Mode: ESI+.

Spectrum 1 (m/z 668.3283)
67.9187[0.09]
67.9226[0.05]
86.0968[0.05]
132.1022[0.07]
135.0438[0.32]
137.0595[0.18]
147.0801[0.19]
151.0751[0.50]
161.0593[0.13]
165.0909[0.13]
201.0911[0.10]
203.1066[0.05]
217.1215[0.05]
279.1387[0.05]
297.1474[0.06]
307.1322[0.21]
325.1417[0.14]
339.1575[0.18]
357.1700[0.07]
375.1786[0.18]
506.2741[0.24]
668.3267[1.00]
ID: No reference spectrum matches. No formula scored well. Low-mass fragments fit 165.0909 C10H13O2+, 137.0595 C8H9O2+, 132.1022 C6H14NO2+, 86.0968 C5H12N+. RT = 6.6 min

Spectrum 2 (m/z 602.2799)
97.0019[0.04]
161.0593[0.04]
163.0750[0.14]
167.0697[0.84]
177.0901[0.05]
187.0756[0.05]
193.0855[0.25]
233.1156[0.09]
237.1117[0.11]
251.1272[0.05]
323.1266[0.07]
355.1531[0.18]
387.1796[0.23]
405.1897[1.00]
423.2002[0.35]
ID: Tentatively COc1cc(CC(CO)C(COC2OC(CO)C(O)C(O)C2O)Cc2cc(OC)c(O)c(OC)c2)cc(OC)c1O or a related isomer (C28H40O13, [M+NH4]+). Likely class: Lignan glycosides. (p = 0.51). RT = 6.7 min.
Annotated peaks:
m/z 423.2002 C22H31O8+
m/z 405.1897 C22H29O7+
m/z 323.1266 C20H19O4+
m/z 251.1272 C14H19O4+
m/z 237.1117 C13H17O4+
m/z 193.0855 C11H13O3+
m/z 187.0756 C12H11O2+
m/z 177.0901 C11H13O2+
m/z 167.0697 C9H11O3+
m/z 163.0750 C10H11O2+
m/z 161.0593 C10H9O2+
Structure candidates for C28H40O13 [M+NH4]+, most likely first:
COc1cc(CC(CO)C(COC2OC(CO)C(O)C(O)C2O)Cc2cc(OC)c(O)c(OC)c2)cc(OC)c1O (0.23)
COCC(Cc1cc(OC)c(O)c(OC)c1)C(COC1OC(CO)C(O)C(O)C1O)Cc1cc(O)c(O)c(OC)c1 (0.04)
COc1cc(CC(CO)C(CO)Cc2cc(OC)c(OC3OC(CO)C(O)C(O)C3O)c(OC)c2)cc(OC)c1O (0.03)
something else (0.70)

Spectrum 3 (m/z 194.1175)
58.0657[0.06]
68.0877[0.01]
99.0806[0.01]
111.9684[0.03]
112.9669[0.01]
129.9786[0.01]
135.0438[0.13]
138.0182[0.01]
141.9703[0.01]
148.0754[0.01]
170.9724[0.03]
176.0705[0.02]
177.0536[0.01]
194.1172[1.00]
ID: Ion formula probably C11H16NO2+. This spectrum alone may not be enough to confirm it. (p = 0.84). RT = 6.9 min.
Annotated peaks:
m/z 194.1172 precursor
m/z 148.0754 C9H10NO+
m/z 135.0438 C8H7O2+
m/z 99.0806 C6H11O+
m/z 58.0657 C3H8N+
Structure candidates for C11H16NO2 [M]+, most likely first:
(4-carboxyphenyl)methyl-trimethylazanium, C[N+](C)(C)Cc1ccc(C(=O)O)cc1 (0.41)
(3-carboxyphenyl)methyl-trimethylazanium, C[N+](C)(C)Cc1cccc(C(=O)O)c1 (0.04)
something else (0.55)

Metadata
Source: Solanum asperum
Acquired on: Q Exactive Plus
Preparation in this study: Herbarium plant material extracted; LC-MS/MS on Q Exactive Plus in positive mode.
Run details: material: herbarium plant specimen; method: positive mode, Q Exactive Plus
Project: RFA Herbarium Solanum samples 2018
Repository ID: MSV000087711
